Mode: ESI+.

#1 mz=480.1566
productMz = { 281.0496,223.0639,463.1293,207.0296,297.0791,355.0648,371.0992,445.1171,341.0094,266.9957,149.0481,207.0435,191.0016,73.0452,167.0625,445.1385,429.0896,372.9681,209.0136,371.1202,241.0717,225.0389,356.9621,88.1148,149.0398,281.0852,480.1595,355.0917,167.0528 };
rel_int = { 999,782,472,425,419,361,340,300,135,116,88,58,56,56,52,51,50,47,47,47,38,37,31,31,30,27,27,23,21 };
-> Reads as siloxane background ion. Confidence 0.95. Observed at 135 s.

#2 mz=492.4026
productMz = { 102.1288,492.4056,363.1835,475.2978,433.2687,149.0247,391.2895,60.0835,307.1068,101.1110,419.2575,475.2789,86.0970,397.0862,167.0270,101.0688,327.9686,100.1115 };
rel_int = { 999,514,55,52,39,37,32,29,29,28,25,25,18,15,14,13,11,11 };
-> Best ion formula, uncertain: C30H54NO4+. This scan alone may not settle the call. Observed at 208 s.

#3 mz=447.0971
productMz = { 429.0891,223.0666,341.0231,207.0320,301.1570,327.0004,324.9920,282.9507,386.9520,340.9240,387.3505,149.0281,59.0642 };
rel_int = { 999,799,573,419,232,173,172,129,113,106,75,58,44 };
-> Reads as siloxane background ion. Confidence 0.95. Observed at 205 s.

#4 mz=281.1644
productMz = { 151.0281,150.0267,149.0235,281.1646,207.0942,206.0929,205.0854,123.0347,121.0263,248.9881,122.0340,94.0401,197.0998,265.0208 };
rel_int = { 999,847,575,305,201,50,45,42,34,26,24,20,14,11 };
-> Best ion formula, uncertain: C16H23O4+. What was isolated is the M+2 isotope of that ion. Observed at 139 s.

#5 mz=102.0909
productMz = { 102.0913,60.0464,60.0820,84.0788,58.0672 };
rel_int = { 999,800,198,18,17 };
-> Best ion formula, uncertain: C5H12NO+. Observed at 133 s.

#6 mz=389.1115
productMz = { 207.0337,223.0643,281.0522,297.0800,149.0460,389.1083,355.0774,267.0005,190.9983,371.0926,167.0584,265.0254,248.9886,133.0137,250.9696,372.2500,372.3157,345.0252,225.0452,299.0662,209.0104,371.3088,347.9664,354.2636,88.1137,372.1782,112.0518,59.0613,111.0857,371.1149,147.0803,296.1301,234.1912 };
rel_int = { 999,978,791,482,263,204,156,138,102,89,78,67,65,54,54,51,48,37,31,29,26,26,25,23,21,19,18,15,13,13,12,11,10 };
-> Reads as siloxane background ion. Confidence 0.95. Observed at 77 s.

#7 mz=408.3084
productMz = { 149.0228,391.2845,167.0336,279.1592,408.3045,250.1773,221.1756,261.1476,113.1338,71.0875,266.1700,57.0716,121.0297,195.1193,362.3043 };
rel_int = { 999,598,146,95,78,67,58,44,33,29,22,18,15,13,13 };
ann = ["C8H5O3+","C24H39O4+ (NH3 lost)","C8H7O4+","C16H23O4+ (C8H19N lost)","","","C11H25O4+ (C13H17N lost)","","","","","","","",""]
-> C24H42NO4+; most likely C24H38O4 as [M+NH4]+. No structure assigned. Confidence 0.87. Observed at 204 s.
Candidates for C24H38O4 [M+NH4]+, with the chance of each: Bis(2-ethylhexyl) terephthalate, CCCCC(CC)COC(=O)c1ccc(C(=O)OCC(CC)CCCC)cc1, p=0.30; bis(2-ethylhexyl) benzene-1,3-dicarboxylate, CCCCC(CC)COC(=O)c1cccc(C(=O)OCC(CC)CCCC)c1, p=0.09; dioctyl benzene-1,4-dicarboxylate, CCCCCCCCOC(=O)c1ccc(C(=O)OCCCCCCCC)cc1, p=0.06; bis(6-methylheptyl) benzene-1,3-dicarboxylate, CC(C)CCCCCOC(=O)c1cccc(C(=O)OCCCCCC(C)C)c1, p=0.04; dioctyl benzene-1,3-dicarboxylate, CCCCCCCCOC(=O)c1cccc(C(=O)OCCCCCCCC)c1, p=0.04; other, p=0.47

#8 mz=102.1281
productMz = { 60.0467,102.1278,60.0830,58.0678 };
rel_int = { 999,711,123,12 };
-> Best ion formula, uncertain: C6H16N+. Observed at 82 s.

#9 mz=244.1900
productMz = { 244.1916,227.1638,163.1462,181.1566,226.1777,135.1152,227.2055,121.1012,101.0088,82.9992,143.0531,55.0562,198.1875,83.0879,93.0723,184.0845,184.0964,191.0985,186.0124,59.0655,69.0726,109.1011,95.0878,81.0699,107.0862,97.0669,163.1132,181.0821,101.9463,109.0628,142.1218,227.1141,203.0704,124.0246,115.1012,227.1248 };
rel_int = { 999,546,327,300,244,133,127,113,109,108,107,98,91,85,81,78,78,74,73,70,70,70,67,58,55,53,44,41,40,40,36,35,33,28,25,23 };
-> The ion is C13H26NO3+. This scan alone may not settle the call. Observed at 201 s.

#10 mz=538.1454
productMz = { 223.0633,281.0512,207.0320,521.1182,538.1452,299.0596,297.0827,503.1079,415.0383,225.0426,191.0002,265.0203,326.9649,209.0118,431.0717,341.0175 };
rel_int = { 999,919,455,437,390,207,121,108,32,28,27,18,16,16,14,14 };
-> Precursor loses NH3 to 521.1182, H2O + NH3 to 503.1079. Observed at 264 s.

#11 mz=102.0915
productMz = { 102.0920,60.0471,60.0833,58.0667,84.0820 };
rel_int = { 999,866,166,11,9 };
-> Best ion formula, uncertain: C5H12NO+. Observed at 162 s.

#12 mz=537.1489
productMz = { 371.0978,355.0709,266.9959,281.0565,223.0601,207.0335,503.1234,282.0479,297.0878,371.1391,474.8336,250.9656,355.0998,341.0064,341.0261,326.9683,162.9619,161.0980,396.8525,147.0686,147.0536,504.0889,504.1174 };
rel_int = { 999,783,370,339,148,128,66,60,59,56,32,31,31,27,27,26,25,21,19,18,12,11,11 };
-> Reads as siloxane background ion. Confidence 0.95. Observed at 184 s.

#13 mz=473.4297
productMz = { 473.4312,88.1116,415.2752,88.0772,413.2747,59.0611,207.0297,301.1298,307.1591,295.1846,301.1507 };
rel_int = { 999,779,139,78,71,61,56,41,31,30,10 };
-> Ranked ion formulas (unconfirmed): C27H57N2O4+ 0.17. Small ions: 88.1116 C5H14N+, 59.0611 C2H7N2+. Observed at 183 s.

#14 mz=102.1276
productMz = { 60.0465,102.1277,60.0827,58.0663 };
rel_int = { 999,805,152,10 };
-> Best ion formula, uncertain: C6H16N+. Observed at 51 s.

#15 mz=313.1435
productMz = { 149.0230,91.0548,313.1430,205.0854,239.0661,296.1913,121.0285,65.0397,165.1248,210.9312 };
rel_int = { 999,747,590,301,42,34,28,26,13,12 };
ann = ["C8H5O3+ (C11H16O lost)","C7H7+","C19H21O4+ (precursor)","C12H13O3+ (C7H8O lost)","","","","","",""]
-> Likely Benzyl butyl phthalate, CCCCOC(=O)c1ccccc1C(=O)OCc1ccccc1 or a close isomer (C19H20O4, [M+H]+). Confidence 0.81. Observed at 86 s.
Candidates for C19H20O4 [M+H]+, with the chance of each: Benzyl butyl phthalate, CCCCOC(=O)c1ccccc1C(=O)OCc1ccccc1, p=0.45; other, p=0.55

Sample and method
Run details: method: QTOF positive mode; run type: standard; material: lipid standards
Study: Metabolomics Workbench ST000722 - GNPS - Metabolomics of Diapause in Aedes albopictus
Tags: Metabolomics Workbench, ST000722, MS analysis
Accession: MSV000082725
